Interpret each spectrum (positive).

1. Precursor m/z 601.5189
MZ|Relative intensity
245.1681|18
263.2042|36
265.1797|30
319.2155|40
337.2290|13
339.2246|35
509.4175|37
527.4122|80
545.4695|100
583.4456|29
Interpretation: Best ion formula, uncertain: C39H69O4+. This scan alone may not settle the call. Some main peaks are unassigned, so the spectrum may be mixed. It comes off at 1342 s.

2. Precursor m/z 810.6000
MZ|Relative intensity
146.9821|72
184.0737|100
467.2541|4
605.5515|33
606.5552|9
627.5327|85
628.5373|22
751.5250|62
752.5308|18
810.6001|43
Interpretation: Ion formula C44H86NNaO8P+; adduct and structure open. This scan alone may not settle the call. It comes off at 1319 s.
Assigned peaks: 146.9821 = C2H5NaO4P+ | 605.5515 = C39H73O4+ | 751.5250 = C41H77NaO8P+ (loss of C3H9N) | 810.6001 = C44H86NNaO8P+ precursor

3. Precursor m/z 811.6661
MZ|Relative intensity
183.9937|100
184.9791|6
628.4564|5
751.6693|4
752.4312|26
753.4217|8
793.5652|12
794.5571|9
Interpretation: Best ion formula, uncertain: C47H92N2O6P+. This scan alone may not settle the call. It comes off at 1326 s.

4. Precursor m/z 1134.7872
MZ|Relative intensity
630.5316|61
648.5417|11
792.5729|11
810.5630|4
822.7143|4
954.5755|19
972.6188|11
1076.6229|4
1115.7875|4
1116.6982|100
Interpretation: Best ion formula, uncertain: C60H112NO18+. This scan alone may not settle the call. Some main peaks are unassigned, so the spectrum may be mixed. It comes off at 1360 s.

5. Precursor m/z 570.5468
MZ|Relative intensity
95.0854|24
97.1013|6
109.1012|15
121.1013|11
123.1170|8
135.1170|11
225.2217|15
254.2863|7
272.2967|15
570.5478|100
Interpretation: Best ion formula, uncertain: C35H72NO4+. This scan alone may not settle the call. It comes off at 1354 s.
Assigned peaks: 95.0854 = C7H11+ | 97.1013 = C7H13+ | 109.1012 = C8H13+ | 121.1013 = C9H13+ | 123.1170 = C9H15+ | 135.1170 = C10H15+ | 225.2217 = C15H29O+ | 570.5478 = C35H72NO4+ precursor

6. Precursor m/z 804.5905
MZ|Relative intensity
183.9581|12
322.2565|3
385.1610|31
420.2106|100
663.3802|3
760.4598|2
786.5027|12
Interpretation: Ion formula C47H83NO7P+; adduct and structure open. This scan alone may not settle the call. It comes off at 1366 s.

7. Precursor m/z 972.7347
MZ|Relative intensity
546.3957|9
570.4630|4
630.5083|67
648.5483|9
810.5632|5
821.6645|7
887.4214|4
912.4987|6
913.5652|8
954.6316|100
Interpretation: Best ion formula, uncertain: C54H102NO13+. This scan alone may not settle the call. It comes off at 1374 s.

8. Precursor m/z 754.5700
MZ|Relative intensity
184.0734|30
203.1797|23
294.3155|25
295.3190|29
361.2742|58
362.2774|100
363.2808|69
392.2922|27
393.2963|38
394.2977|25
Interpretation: Unassigned. It comes off at 1308 s.

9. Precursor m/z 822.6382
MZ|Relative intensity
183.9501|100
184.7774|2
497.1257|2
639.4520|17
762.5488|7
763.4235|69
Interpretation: Best ion formula, uncertain: C48H89NO7P+. This scan alone may not settle the call. Some main peaks are unassigned, so the spectrum may be mixed. It comes off at 1301 s.

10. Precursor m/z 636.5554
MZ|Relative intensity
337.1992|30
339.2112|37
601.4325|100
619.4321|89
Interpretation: Best ion formula, uncertain: C39H74NO5+. This scan alone may not settle the call. Some main peaks are unassigned, so the spectrum may be mixed. It comes off at 1339 s.

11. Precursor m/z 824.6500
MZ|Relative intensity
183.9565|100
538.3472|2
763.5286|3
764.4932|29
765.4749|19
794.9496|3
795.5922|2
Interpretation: Best ion formula, uncertain: C48H91NO7P+. This scan alone may not settle the call. It comes off at 1380 s.

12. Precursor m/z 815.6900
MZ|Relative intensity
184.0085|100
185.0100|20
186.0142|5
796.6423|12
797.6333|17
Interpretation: Best ion formula, uncertain: C47H94N2O6P+. The selected precursor is its M+2 isotope peak. It comes off at 1386 s.

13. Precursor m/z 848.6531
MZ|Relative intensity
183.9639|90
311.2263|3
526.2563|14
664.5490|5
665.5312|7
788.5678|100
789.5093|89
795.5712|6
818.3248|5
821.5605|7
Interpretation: Best ion formula, uncertain: C50H91NO7P+. This scan alone may not settle the call. It comes off at 1369 s.

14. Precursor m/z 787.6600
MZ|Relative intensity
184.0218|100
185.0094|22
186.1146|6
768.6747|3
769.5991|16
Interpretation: Best ion formula, uncertain: C45H90N2O6P+. The selected precursor is its M+2 isotope peak. It comes off at 1319 s.

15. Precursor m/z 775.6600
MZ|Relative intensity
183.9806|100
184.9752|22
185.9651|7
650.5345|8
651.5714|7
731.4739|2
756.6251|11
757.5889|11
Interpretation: Best ion formula, uncertain: C44H90N2O6P+. The selected precursor is its M+2 isotope peak. It comes off at 1364 s.

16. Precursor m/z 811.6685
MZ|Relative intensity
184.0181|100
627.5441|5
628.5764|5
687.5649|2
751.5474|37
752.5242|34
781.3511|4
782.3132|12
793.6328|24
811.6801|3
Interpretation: Likely the lipid SM 42:3;O2 (C47H91N2O6P, [M+H]+). This scan alone may not settle the call. It comes off at 1372 s.
Assigned peaks: 793.6328 = C47H88NO6P+•

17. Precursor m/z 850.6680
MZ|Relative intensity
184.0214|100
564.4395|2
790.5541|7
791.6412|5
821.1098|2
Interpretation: Best ion formula, uncertain: C50H93NO7P+. This scan alone may not settle the call. Some main peaks are unassigned, so the spectrum may be mixed. It comes off at 1382 s.

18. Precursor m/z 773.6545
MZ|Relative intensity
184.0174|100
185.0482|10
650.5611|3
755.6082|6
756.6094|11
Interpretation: Best ion formula, uncertain: C44H90N2O6P+. This scan alone may not settle the call. It comes off at 1368 s.

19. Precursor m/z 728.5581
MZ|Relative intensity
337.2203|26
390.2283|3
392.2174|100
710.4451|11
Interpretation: Best ion formula, uncertain: C41H79NO7P+. This scan alone may not settle the call. It comes off at 1323 s.

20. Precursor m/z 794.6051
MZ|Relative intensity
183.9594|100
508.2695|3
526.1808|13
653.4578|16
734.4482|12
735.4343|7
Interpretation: Best ion formula, uncertain: C46H85NO7P+. This scan alone may not settle the call. Some main peaks are unassigned, so the spectrum may be mixed. It comes off at 1293 s.

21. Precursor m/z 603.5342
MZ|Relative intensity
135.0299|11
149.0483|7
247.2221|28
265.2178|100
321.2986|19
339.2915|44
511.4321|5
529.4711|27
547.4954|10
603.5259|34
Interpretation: Best ion formula, uncertain: C39H71O4+. It comes off at 1396 s.

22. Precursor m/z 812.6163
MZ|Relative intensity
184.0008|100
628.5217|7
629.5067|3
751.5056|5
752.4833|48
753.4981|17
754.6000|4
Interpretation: Likely the lipid PC 38:3 (C46H86NO8P, [M+H]+). It comes off at 1316 s.
Assigned peaks: 184.0008 = C3H7NO6P+

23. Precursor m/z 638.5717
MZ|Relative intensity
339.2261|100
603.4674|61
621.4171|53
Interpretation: Ion formula C39H76NO5+; adduct and structure open. This scan alone may not settle the call. Some main peaks are unassigned, so the spectrum may be mixed. It comes off at 1393 s.

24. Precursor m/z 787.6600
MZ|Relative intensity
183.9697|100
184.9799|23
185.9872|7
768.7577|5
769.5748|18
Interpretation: Best ion formula, uncertain: C45H90N2O6P+. The selected precursor is its M+2 isotope peak. It comes off at 1341 s.

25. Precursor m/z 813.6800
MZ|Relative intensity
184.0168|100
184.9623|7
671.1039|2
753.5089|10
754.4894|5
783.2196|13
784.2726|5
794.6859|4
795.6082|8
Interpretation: Likely the lipid SM 42:2;O2 (C47H93N2O6P, [M+H]+). This scan alone may not settle the call. It comes off at 1365 s.
Assigned peaks: 184.0168 = C7H7NO3P+

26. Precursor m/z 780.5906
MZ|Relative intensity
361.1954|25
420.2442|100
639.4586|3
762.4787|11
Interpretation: Tentatively the lipid PE 40:3 (C45H84NO8P, [M+H-H2O]+). This scan alone may not settle the call. It comes off at 1381 s.

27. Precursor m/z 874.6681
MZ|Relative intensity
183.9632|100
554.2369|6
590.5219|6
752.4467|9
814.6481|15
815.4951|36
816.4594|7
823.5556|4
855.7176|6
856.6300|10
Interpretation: Best ion formula, uncertain: C52H93NO7P+. This scan alone may not settle the call. It comes off at 1361 s.

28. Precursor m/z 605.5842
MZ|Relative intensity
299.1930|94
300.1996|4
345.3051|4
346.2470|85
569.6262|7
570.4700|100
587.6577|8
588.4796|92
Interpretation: Reads as inorganic or metal-containing ion. This scan alone may not settle the call. It comes off at 1354 s.

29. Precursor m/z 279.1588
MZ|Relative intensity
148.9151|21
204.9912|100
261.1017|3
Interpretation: Best ion formula, uncertain: C16H23O4+. Some main peaks are unassigned, so the spectrum may be mixed. It comes off at 1387 s.

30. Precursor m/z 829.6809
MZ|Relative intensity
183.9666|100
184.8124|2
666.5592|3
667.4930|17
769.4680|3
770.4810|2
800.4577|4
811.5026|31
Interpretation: Best ion formula, uncertain: C47H94N2O7P+. This scan alone may not settle the call. It comes off at 1369 s.

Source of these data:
Source: Homo sapiens
Instrument: LTQ Velos ETD
Study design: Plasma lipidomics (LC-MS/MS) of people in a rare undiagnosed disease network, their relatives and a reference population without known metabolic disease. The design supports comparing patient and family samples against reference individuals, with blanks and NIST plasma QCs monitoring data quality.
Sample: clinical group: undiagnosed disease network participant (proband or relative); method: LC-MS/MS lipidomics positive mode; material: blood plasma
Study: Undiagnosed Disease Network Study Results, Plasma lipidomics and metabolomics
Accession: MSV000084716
